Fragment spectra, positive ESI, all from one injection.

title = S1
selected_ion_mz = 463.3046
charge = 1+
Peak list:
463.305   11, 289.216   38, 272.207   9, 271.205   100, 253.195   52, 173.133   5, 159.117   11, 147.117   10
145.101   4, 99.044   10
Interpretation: Ion C27H43O6+, likely [M+H]+ of C27H42O6; structure open. Estimated probability 0.85. Retention time: 5.2 min.
Fragment ions: m/z 99.044 C5H7O2+; m/z 147.117 C11H15+; m/z 159.117 C12H15+; m/z 173.133 C13H17+; m/z 253.195 C19H25+; m/z 271.205 C19H27O+; m/z 289.216 C19H29O2+; m/z 463.305 C27H43O6+ (precursor)

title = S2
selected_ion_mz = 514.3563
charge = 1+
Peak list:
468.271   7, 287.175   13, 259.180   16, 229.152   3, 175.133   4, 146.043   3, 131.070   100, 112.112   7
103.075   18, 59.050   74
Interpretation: Ion C24H52NO10+, likely [M+NH4]+ of C24H48O10; structure open. Estimated probability 0.82. Retention time: 4.6 min.
Fragment ions: m/z 59.050 C3H7O+; m/z 103.075 C5H11O2+; m/z 131.070 C6H11O3+; m/z 175.133 C9H19O3+
Ranked candidates for C24H48O10 [M+NH4]+: CC(O)COC(C)COC(C)COC(C)COC(C)COC(C)COC(C)COC(C)C(=O)O (in silico), p=12%; CC(O)COC(C)COC(C)COC(C)COC(C)COC(C)COC(C)COCCC(=O)O, p=5%; CC(O)COC(C)COC(C)COC(C)C(=O)OC(C)COC(C)COC(C)COC(C)CO, p=3%; other, p=80%

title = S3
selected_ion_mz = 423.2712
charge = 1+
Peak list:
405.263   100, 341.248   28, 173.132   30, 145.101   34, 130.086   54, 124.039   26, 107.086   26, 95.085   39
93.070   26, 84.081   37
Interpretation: By mass alone: 173.132 C13H17+, 145.101 C11H13+, 130.086 C6H12NO2+, 124.039 C6H6NO2+, 107.086 C8H11+, 95.085 C7H11+, 93.070 C7H9+, 84.081 C5H10N+. Formula: undetermined. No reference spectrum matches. Retention time: 4.9 min.

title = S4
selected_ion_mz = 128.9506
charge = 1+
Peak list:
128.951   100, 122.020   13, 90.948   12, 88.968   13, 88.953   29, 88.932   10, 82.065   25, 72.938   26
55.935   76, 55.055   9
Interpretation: Reads as inorganic or metal-containing ion. Estimated probability 0.80. Retention time: 4.9 min.

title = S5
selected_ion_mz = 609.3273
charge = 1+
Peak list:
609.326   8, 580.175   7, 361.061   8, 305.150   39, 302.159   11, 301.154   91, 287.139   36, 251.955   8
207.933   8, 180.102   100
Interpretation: Ion C33H45N4O7+, likely [M+H]+ of C33H44N4O7; structure open. A better scan would help confirm this. Estimated probability 0.91. Retention time: 4.6 min.
Fragment ions: m/z 180.102 C10H14NO2+; m/z 287.139 C16H19N2O3+; m/z 301.154 C17H21N2O3+; m/z 305.150 C16H21N2O4+; m/z 609.326 C33H45N4O7+ (precursor)
Ranked candidates for C33H44N4O7 [M+H]+: C=CC1=C(C)C(Cc2[nH]c(Cc3[nH]c(CC4NC(=O)C(C)C4CCO)c(C)c3CCC(=O)O)c(CCC(=O)O)c2C)NC1=O, p=11%; other, p=89%

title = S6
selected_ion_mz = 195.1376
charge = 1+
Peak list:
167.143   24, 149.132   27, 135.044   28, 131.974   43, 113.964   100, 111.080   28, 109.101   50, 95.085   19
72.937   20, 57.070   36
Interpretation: Ion C12H19O2+, likely [M+H]+ of C12H18O2; structure open. Estimated probability 0.73. Retention time: 4.8 min.
Fragment ions: m/z 57.070 C4H9+; m/z 95.085 C7H11+; m/z 109.101 C8H13+ loss of C4H6O2; m/z 111.080 C7H11O+ loss of C5H8O; m/z 149.132 C11H17+ loss of CH2O2; m/z 167.143 C11H19O+ loss of CO

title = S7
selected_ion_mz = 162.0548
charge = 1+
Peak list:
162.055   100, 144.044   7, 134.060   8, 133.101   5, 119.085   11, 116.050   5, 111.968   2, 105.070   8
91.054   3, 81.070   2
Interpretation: Ion C9H8NO2+, likely [M+H]+ of C9H7NO2; structure open. Retention time: 5.2 min.

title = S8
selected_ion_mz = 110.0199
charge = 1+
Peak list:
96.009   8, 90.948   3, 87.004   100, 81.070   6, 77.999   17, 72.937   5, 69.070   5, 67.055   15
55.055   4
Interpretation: Formula: undetermined. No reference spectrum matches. Retention time: 5.2 min.

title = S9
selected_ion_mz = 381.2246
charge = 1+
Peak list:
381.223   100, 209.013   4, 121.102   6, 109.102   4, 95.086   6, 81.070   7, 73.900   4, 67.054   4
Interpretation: Tentative composition C19H34NaO6+. Another ion of the same compound would help confirm this. Estimated probability 0.70. Retention time: 4.8 min.
Fragment ions: m/z 67.054 C5H7+; m/z 81.070 C6H9+; m/z 95.086 C7H11+; m/z 109.102 C8H13+; m/z 121.102 C9H13+; m/z 381.223 C19H34NaO6+ (precursor)

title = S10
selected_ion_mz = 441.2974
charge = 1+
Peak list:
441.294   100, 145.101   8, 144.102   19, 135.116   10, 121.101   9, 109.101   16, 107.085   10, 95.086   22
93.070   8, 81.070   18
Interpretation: By mass alone: 145.101 C11H13+, 144.102 C7H14NO2+, 135.116 C10H15+, 121.101 C9H13+, 109.101 C8H13+, 107.085 C8H11+, 95.086 C7H11+, 93.070 C7H9+, 81.070 C6H9+. Formula: undetermined. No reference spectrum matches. Retention time: 5.3 min.

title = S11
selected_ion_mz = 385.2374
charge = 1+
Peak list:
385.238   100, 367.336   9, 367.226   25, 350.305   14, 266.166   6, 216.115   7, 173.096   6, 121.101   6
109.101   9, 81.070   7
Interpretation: Tentative composition C24H33O4+. Estimated probability 0.80. Retention time: 4.9 min.
Fragment ions: m/z 81.070 C6H9+; m/z 109.101 C8H13+; m/z 121.101 C9H13+; m/z 173.096 C12H13O+; m/z 216.115 C14H16O2+•; m/z 266.166 C19H22O+•; m/z 367.226 C24H31O3+ loss of H2O; m/z 385.238 C24H33O4+ (precursor)

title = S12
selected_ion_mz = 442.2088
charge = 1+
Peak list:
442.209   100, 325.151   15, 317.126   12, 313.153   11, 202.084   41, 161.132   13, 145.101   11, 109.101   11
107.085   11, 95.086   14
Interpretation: Tentative composition C25H29N3NaO3+. Estimated probability 0.74. Retention time: 4.8 min.
Fragment ions: m/z 95.086 C7H11+; m/z 107.085 C8H11+; m/z 109.101 C8H13+; m/z 145.101 C11H13+; m/z 161.132 C12H17+; m/z 202.084 C10H13NNaO2+; m/z 313.153 C16H22N2NaO3+; m/z 317.126 C18H18N2NaO2+; m/z 325.151 C17H22N2NaO3+; m/z 442.209 C25H29N3NaO3+ (precursor)

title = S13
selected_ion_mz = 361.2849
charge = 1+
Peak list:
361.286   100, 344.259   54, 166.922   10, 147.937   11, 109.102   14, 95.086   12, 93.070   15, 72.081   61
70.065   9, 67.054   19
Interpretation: Tentatively the lipid FA 18:5;O amide of putrescine (C22H36N2O2, [M+H]+). Estimated probability 0.68. Retention time: 4.6 min.
Fragment ions: m/z 67.054 C5H7+; m/z 70.065 C4H8N+; m/z 72.081 C4H10N+; m/z 93.070 C7H9+; m/z 95.086 C7H11+; m/z 109.102 C8H13+; m/z 344.259 C22H34NO2+ loss of NH3; m/z 361.286 C22H37N2O2+ (precursor)

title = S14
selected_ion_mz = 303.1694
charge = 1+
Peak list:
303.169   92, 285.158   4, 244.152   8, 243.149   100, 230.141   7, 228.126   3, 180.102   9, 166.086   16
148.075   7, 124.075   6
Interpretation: [M+H]+ of C17H22N2O3; a weak lead is CCC1=C(C)C(=O)NC1=Cc1[nH]c(C)c(CCC(=O)O)c1C or something close to it. Estimated probability 0.52. Retention time: 4.6 min.
Fragment ions: m/z 124.075 C7H10NO+; m/z 148.075 C9H10NO+; m/z 166.086 C9H12NO2+; m/z 180.102 C10H14NO2+; m/z 243.149 C15H19N2O+ loss of C2H4O2; m/z 303.169 C17H23N2O3+ (precursor)
Ranked candidates for C17H22N2O3 [M+H]+: CCC1=C(C)C(=O)NC1=Cc1[nH]c(C)c(CCC(=O)O)c1C, p=29%; CCC1=C(CC)C(=Cc2[nH]cc(CCC(=O)O)c2C)NC1=O, p=5%; CCC1=C(C)C(=O)NC1=Cc1cc(C)c(CCCC(=O)O)[nH]1, p=4%; other, p=62%

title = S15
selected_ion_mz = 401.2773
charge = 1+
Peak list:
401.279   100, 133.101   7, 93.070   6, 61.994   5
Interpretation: Tentative composition C22H38N2NaO3+. Another ion of the same compound would help confirm this. Estimated probability 0.72. Retention time: 4.6 min.
Fragment ions: m/z 93.070 C7H9+; m/z 133.101 C10H13+; m/z 401.279 C22H38N2NaO3+ (precursor)

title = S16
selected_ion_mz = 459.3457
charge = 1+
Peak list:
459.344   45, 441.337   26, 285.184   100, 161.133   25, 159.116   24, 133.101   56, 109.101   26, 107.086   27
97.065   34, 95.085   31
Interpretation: Composition C29H47O4+; not identified further. Class: Prenol lipids. A better scan would help confirm this. Estimated probability 0.93. Retention time: 5.2 min.
Fragment ions: m/z 95.085 C7H11+; m/z 97.065 C6H9O+; m/z 107.086 C8H11+; m/z 109.101 C8H13+; m/z 133.101 C10H13+; m/z 159.116 C12H15+; m/z 161.133 C12H17+; m/z 285.184 C19H25O2+; m/z 441.337 C29H45O3+ loss of H2O; m/z 459.344 C29H47O4+ (precursor)

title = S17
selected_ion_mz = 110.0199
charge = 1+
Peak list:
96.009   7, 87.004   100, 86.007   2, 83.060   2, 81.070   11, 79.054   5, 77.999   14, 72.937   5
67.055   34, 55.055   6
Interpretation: Formula: undetermined. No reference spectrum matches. Retention time: 4.7 min.

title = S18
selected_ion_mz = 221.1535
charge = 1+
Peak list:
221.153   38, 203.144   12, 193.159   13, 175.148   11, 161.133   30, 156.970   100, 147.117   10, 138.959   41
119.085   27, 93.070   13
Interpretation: Ion C14H21O2+, likely [M+H]+ of C14H20O2; structure open. Retention time: 5.3 min.

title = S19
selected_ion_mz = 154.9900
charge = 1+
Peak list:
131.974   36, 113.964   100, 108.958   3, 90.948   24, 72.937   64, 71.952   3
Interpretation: Reads as inorganic or metal-containing ion. Estimated probability 0.80. Retention time: 4.9 min.

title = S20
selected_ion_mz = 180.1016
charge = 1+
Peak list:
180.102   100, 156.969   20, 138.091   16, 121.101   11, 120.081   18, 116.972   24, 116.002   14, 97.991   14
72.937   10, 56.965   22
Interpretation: Composition C10H14NO2+; not identified further. Retention time: 4.6 min.

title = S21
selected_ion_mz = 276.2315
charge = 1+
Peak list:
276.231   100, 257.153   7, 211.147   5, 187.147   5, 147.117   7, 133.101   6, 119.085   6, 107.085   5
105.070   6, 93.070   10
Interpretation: By mass alone: 147.117 C11H15+, 133.101 C10H13+, 119.085 C9H11+, 107.085 C8H11+, 105.070 C8H9+, 93.070 C7H9+. Formula: undetermined. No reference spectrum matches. Retention time: 4.9 min.

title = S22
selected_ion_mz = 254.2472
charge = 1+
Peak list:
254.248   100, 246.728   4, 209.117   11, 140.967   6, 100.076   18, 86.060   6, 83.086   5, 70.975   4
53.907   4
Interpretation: Tentative composition C16H32NO+. Estimated probability 0.84. Retention time: 5.2 min.
Fragment ions: m/z 83.086 C6H11+; m/z 86.060 C4H8NO+; m/z 100.076 C5H10NO+; m/z 254.248 C16H32NO+ (precursor)

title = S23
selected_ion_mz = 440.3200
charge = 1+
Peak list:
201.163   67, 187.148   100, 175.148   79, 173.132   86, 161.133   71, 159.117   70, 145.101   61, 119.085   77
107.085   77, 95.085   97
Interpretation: By mass alone: 173.132 C13H17+, 161.133 C12H17+, 159.117 C12H15+, 145.101 C11H13+, 119.085 C9H11+, 107.085 C8H11+, 95.085 C7H11+. Formula candidates: C25H46NO3S+ (100% of fragment height); C21H46NO8+ (100% of fragment height). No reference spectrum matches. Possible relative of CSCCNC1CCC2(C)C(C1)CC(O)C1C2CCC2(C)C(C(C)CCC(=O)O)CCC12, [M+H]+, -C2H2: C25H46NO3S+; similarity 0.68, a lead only. Retention time: 5.0 min.

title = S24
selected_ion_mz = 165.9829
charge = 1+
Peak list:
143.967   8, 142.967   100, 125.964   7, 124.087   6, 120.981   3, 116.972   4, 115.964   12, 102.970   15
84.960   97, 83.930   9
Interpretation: Reads as inorganic or metal-containing ion. Estimated probability 0.80. Retention time: 5.1 min.

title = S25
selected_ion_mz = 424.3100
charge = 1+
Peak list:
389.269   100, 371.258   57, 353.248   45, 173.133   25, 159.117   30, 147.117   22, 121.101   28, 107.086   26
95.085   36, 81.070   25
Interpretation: By mass alone: 173.133 C13H17+, 159.117 C12H15+, 147.117 C11H15+, 121.101 C9H13+, 107.086 C8H11+, 95.085 C7H11+, 81.070 C6H9+. Formula: undetermined. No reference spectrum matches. Retention time: 4.9 min.

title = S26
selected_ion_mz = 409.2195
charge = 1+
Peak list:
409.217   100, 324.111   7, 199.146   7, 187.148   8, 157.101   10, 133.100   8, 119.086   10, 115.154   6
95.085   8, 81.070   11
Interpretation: Tentative composition C20H34NaO7+. Another ion of the same compound would help confirm this. Estimated probability 0.63. Retention time: 4.6 min.
Fragment ions: m/z 81.070 C6H9+; m/z 95.085 C7H11+; m/z 119.086 C9H11+; m/z 157.101 C12H13+; m/z 187.148 C14H19+; m/z 409.217 C20H34NaO7+ (precursor)

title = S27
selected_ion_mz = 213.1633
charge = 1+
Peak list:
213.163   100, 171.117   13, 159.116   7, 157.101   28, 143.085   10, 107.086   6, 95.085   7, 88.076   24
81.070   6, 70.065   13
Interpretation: Losses from the precursor: C3H6 to 171.117, C4H8 to 157.101. By mass alone: 171.117 C13H15+, 157.101 C12H13+, 143.085 C11H11+, 107.086 C8H11+, 95.085 C7H11+, 81.070 C6H9+. Formula: undetermined. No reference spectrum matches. Retention time: 4.6 min.

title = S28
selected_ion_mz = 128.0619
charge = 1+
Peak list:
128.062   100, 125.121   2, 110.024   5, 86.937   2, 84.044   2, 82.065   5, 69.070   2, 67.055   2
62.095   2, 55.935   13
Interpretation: Reads as inorganic or metal-containing ion. A better scan would help confirm this. Estimated probability 0.76. Retention time: 4.7 min.

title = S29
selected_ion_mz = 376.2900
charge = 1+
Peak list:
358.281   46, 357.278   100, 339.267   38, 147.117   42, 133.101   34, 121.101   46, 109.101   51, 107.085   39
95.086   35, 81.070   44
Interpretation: By mass alone: 147.117 C11H15+, 133.101 C10H13+, 121.101 C9H13+, 109.101 C8H13+, 107.085 C8H11+, 95.086 C7H11+, 81.070 C6H9+. Formula: undetermined. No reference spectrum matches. Retention time: 5.2 min.

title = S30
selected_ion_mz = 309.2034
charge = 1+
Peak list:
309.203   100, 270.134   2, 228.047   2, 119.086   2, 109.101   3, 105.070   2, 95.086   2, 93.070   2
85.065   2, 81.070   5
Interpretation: Tentative composition C16H30NaO4+. A better scan would help confirm this. Estimated probability 0.74. Retention time: 4.7 min.
Fragment ions: m/z 81.070 C6H9+; m/z 85.065 C5H9O+; m/z 93.070 C7H9+; m/z 95.086 C7H11+; m/z 105.070 C8H9+; m/z 109.101 C8H13+; m/z 119.086 C9H11+; m/z 309.203 C16H30NaO4+ (precursor)

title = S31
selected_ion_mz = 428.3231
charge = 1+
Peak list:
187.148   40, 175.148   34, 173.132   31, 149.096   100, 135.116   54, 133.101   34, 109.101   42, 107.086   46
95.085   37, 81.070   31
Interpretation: Tentative composition C28H43O3+. The selected precursor is its M+1 isotope peak. Estimated probability 0.65. Retention time: 5.0 min.

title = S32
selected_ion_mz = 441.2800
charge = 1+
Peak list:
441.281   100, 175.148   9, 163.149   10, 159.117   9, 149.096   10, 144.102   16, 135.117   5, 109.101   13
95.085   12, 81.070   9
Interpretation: Tentatively the lipid LPC 12:0 (C20H42NO7P, [M+H]+). The selected precursor is its M+1 isotope peak. Estimated probability 0.57. Retention time: 4.9 min.

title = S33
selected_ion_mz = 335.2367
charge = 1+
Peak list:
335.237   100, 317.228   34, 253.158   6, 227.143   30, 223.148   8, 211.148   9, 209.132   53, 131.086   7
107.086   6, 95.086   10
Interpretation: Tentative composition C24H31O+. Estimated probability 0.85. Retention time: 4.6 min.
Fragment ions: m/z 95.086 C7H11+; m/z 107.086 C8H11+; m/z 131.086 C10H11+; m/z 209.132 C16H17+; m/z 211.148 C16H19+; m/z 223.148 C17H19+; m/z 227.143 C16H19O+; m/z 253.158 C18H21O+ loss of C6H10; m/z 335.237 C24H31O+ (precursor)

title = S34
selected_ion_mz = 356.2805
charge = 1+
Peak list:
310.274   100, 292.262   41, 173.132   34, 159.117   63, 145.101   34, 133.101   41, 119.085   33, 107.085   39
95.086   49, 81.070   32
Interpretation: Ion C20H38NO4+, likely [M+H]+ of C20H37NO4; structure open. A better scan would help confirm this. Estimated probability 0.76. Retention time: 4.8 min.
Fragment ions: m/z 81.070 C6H9+; m/z 95.086 C7H11+; m/z 107.085 C8H11+; m/z 119.085 C9H11+; m/z 133.101 C10H13+; m/z 145.101 C11H13+; m/z 159.117 C12H15+; m/z 173.132 C13H17+; m/z 310.274 C19H36NO2+ loss of CH2O2
Ranked candidates for C20H37NO4 [M+H]+: 18-(carboxymethylamino)octadec-9-enoic acid, O=C(O)CCCCCCCC=CCCCCCCCCNCC(=O)O, p=6%; NC(CCCCCCCCC=CCCCCCCCC(=O)O)C(=O)O (in silico), p=5%; other, p=89%

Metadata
Organism: Mus musculus
Acquired on: Q Exactive
Study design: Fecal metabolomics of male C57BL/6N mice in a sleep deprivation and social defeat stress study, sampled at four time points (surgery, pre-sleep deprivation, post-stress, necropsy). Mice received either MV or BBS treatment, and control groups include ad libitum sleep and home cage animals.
Material: stool
Latitude and longitude as deposited: 42.06 N, 87.67 W
Sleep: sleep deprivation
Extract: methanol-water (1:1)
Method: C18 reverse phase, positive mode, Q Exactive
Strain: C57BL/6N
Time: post stress
Treatment: BBS (control)
Title: ONR Primary - Stool
